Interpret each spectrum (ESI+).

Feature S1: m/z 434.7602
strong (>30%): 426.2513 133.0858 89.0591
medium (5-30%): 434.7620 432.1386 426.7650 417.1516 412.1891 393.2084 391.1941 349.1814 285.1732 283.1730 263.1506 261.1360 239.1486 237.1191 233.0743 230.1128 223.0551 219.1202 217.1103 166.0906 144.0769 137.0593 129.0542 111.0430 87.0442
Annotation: Small ions: 89.0591 C4H9O2+, 87.0442 C4H7O2+. Retention 3.1 min.

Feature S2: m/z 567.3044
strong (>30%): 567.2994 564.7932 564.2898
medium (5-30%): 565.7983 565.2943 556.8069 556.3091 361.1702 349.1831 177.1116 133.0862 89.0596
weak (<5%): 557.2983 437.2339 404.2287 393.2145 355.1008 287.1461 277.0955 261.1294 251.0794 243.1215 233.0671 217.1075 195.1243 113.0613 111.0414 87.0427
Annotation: Small ions: 133.0862 C6H13O3+, 89.0596 C4H9O2+. Retention 3.1 min.

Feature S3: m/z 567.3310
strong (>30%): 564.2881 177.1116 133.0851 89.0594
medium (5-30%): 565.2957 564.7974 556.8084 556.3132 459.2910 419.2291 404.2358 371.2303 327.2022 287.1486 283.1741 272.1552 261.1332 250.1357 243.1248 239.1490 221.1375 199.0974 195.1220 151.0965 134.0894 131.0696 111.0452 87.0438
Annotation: Small ions: 89.0594 C4H9O2+, 87.0438 C4H7O2+. Retention 3.2 min.

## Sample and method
Organism: Homo sapiens
MS platform: maXis
Preparation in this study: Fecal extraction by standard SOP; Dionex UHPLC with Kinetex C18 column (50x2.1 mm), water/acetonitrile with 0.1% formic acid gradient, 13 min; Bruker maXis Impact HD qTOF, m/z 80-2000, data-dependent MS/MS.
Material: feces
Data set: Danone fermentation study
Tags: fecal, fermentation, fermented foods
